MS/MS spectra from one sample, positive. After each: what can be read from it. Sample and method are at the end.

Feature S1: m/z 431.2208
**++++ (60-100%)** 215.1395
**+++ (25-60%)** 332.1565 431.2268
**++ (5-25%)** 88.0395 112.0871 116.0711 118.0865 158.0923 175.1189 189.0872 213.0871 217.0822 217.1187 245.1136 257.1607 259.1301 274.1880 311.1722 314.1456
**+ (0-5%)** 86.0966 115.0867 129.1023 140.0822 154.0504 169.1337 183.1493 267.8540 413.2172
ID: Small ions: 158.0923 C6H12N3O2+, 118.0865 C5H12NO2+, 116.0711 C5H10NO2+, 88.0395 C3H6NO2+. Candidate ion formulas, none certain: C19H32N6NaO2S+ 0.16. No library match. It comes off at 0.7 min.

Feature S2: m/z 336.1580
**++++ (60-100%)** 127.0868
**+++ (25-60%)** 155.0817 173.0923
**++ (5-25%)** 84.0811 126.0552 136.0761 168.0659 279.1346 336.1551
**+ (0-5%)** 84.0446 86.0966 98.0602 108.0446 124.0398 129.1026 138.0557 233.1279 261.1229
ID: Main product ions: 173.0923 C7H13N2O3+, 127.0868 C6H11N2O+. [M+H]+ of C16H21N3O5; a weak lead is Gly-Pro-Tyr, NCC(=O)N1CCCC1C(=O)NC(Cc1ccc(O)cc1)C(=O)O or something close to it. Estimated probability 0.63. It comes off at 0.7 min.
Structure candidates for C16H21N3O5 [M+H]+, most likely first: 0.63 Gly-Pro-Tyr, NCC(=O)N1CCCC1C(=O)NC(Cc1ccc(O)cc1)C(=O)O; 0.37 other

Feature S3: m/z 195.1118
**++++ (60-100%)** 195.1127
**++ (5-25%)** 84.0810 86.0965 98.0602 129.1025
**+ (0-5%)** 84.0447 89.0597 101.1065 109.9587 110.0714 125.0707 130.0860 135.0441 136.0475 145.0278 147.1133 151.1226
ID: Fragment formulas: 98.0602 C5H8NO+, 86.0965 C5H12N+, 84.0810 C5H10N+. Tentative composition C10H15N2O2+. Estimated probability 0.90. It comes off at 0.8 min.

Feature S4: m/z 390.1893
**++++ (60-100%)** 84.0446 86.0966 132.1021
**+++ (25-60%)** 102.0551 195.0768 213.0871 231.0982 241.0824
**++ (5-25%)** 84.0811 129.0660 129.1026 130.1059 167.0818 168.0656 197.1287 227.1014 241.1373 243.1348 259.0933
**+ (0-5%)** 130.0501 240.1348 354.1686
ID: Fragment formulas: 241.0824 C10H13N2O5+, 195.0768 C9H11N2O3+, 132.1021 C6H14NO2+, 102.0551 C4H8NO2+, 86.0966 C5H12N+, 84.0446 C4H6NO+. [M+H]+ of C16H27N3O8; a weak lead is Glu-Glu-Leu, CC(C)CC(NC(=O)C(CCC(=O)O)NC(=O)C(N)CCC(=O)O)C(=O)O or something close to it. Class: Polypeptides. Estimated probability 0.52. It comes off at 1.5 min.
Structure candidates for C16H27N3O8 [M+H]+, most likely first: 0.34 Glu-Glu-Leu, CC(C)CC(NC(=O)C(CCC(=O)O)NC(=O)C(N)CCC(=O)O)C(=O)O; 0.10 Glu-Glu-Ile, CCC(C)C(NC(=O)C(CCC(=O)O)NC(=O)C(N)CCC(=O)O)C(=O)O; 0.56 other

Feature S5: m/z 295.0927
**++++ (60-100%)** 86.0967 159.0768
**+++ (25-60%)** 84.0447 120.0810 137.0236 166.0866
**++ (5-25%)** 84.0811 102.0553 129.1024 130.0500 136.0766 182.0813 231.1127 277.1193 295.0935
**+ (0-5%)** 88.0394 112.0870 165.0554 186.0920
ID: C13H15N2O6+; most likely C13H14N2O6 as [M+H]+. No structure assigned. A better scan would help confirm this. Estimated probability 0.70. It comes off at 1.6 min.

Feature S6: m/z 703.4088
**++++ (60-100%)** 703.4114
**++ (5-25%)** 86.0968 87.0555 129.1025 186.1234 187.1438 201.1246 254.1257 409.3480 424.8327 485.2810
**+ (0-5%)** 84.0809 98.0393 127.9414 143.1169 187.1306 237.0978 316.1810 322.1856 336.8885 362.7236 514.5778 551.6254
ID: Small ions: 129.1025 C6H13N2O+, 87.0555 C3H7N2O+, 86.0968 C5H12N+, 84.0809 C5H10N+. Commonly read as 86.0968 (leucine or isoleucine immonium), 84.0809 (lysine or pipecolate immonium), though other structures fit. Formula: undetermined. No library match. It comes off at 2.0 min.

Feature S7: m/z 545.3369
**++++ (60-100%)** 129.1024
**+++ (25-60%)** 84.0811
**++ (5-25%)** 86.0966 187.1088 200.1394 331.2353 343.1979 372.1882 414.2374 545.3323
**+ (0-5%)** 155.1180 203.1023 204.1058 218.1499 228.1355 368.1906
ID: Small ions: 86.0966 C5H12N+, 84.0811 C5H10N+. Commonly read as 84.0811 (lysine or pipecolate immonium), though other structures fit. Formula: undetermined. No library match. It comes off at 2.0 min.

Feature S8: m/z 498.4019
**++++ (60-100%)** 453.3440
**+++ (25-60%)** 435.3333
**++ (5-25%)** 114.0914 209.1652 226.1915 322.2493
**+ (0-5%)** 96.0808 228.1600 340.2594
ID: Precursor loses C2H7N to 453.3440. Formula: undetermined. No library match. It comes off at 2.4 min.

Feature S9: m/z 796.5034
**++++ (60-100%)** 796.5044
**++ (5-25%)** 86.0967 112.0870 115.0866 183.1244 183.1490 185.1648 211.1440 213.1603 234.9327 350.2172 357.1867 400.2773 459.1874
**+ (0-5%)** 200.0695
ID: Fragments: 211.1440 C11H19N2O2+, 183.1490 C10H19N2O+, 86.0967 C5H12N+. C36H66N11O9+; most likely C36H65N11O9 as [M+H]+. No structure assigned. Class: Polypeptides. Estimated probability 0.88. It comes off at 2.4 min.

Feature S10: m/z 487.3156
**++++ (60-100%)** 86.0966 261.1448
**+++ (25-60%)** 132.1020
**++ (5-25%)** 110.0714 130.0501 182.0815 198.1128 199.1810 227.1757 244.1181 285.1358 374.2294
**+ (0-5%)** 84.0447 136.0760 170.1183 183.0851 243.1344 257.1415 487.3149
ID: Small ions: 130.0501 C5H8NO3+, 86.0966 C5H12N+. Commonly read as 86.0966 (leucine or isoleucine immonium), though other structures fit. Formula: undetermined. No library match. It comes off at 2.6 min.

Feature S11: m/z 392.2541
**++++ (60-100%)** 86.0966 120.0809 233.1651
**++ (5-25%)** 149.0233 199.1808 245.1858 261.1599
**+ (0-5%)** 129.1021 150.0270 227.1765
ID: Main product ions: 233.1651 C14H21N2O+, 120.0809 C8H10N+, 86.0966 C5H12N+. [M+H]+ of C21H33N3O4; a weak lead is Phe-Leu-Ile, CCC(C)C(NC(=O)C(CC(C)C)NC(=O)C(N)Cc1ccccc1)C(=O)O or something close to it. Class: Polypeptides. Estimated probability 0.52. It comes off at 3.0 min.

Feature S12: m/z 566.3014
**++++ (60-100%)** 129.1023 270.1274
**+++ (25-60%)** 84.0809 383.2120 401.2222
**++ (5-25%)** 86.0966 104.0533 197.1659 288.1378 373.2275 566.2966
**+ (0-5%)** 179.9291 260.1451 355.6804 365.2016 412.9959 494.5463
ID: Main product ions: 129.1023 C6H13N2O+, 84.0809 C5H10N+. C27H44N5O6S+; most likely C27H43N5O6S as [M+H]+. No structure assigned. Class: Polypeptides. Estimated probability 0.87. It comes off at 3.1 min.

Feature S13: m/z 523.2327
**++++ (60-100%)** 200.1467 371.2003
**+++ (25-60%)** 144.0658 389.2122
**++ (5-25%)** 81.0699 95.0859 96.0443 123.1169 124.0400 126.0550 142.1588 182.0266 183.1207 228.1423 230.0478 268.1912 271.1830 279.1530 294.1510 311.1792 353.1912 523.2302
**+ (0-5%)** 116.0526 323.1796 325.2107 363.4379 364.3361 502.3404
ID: Small ions: 144.0658 C6H10NO3+, 142.1588 C9H20N+, 124.0400 C6H6NO2+, 123.1169 C9H15+, 95.0859 C7H11+, 81.0699 C6H9+. Candidate ion formulas, none certain: C22H39N2O10S+ 0.16. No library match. It comes off at 3.7 min.

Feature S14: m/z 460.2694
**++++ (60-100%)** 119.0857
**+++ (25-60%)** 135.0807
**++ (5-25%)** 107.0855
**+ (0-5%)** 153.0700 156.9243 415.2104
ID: Candidate ion formulas, none certain: C26H38NO6+ 0.64. Under C26H38NO6+: fragment formulas: 135.0807 C9H11O+, 119.0857 C9H11+. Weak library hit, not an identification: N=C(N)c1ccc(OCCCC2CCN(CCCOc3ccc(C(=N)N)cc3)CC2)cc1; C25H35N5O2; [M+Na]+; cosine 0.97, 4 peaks. It comes off at 4.7 min.

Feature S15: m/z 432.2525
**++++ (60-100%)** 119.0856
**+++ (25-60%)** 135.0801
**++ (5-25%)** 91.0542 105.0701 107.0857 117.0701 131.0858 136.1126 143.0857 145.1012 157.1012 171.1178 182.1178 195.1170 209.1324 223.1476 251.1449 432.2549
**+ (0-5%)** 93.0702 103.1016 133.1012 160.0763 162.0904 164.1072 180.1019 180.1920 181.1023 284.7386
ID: Fragments: 182.1178 C10H16NO2+, 135.0801 C9H11O+, 119.0856 C9H11+. Tentative composition C28H34NO3+. Estimated probability 0.76. It comes off at 4.8 min.

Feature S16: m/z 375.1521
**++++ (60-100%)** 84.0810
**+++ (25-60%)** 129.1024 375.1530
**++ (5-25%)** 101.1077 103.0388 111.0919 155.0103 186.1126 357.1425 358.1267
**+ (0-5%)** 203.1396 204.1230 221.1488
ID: Candidate ion formulas, none certain: C14H23N4O8+ 0.90. The first would be C14H22N4O8 as [M+H]+. Under C14H23N4O8+: fragment formulas: 129.1024 C6H13N2O+, 84.0810 C5H10N+. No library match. It comes off at 4.8 min.

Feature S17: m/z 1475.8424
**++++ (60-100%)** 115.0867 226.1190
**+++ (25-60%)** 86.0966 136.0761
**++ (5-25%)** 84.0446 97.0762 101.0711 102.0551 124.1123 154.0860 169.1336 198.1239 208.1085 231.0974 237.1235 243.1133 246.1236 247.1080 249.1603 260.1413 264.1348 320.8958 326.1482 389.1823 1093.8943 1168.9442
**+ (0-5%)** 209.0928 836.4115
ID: Fragment formulas: 226.1190 C10H16N3O3+, 136.0761 C8H10NO+, 115.0867 C5H11N2O+. [M+H]+ of C74H114N12O19; a weak lead is CCC(C)CCCCCCCCCCCCC(=O)NC(CCC(=O)O)C(=O)NC(CCCN)C(=O)NC1Cc2ccc(cc2)OC(=O)C(C(C)CC)NC(=O)C(Cc2ccc(O)cc2)NC(=O)C(CCC(N)=O)NC(=O)C2CCCN2C(=O)C(C)(C)NC(=O)C(CCC(=O)O)NC(=O)C(C(C)O)NC1=O or something close to it. Class: Peptidomimetics. Estimated probability 0.52. It comes off at 5.3 min.

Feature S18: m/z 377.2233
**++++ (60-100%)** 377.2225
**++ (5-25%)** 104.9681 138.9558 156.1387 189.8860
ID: Tentative composition C24H29N2O2+. It comes off at 5.9 min.

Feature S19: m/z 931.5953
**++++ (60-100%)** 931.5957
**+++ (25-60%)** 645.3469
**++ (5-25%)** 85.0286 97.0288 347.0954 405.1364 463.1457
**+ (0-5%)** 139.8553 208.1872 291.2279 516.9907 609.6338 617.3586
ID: Small ions: 97.0288 C5H5O2+, 85.0286 C4H5O2+. Formula: undetermined. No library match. It comes off at 6.3 min.

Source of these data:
Source: Bacillus subtilis
Acquired on: Q Exactive
Study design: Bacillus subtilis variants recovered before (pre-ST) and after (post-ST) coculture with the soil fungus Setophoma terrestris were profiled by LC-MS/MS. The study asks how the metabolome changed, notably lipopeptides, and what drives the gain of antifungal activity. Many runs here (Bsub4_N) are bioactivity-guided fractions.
Dataset: Bacillus-Fungus interaction IV
Accession: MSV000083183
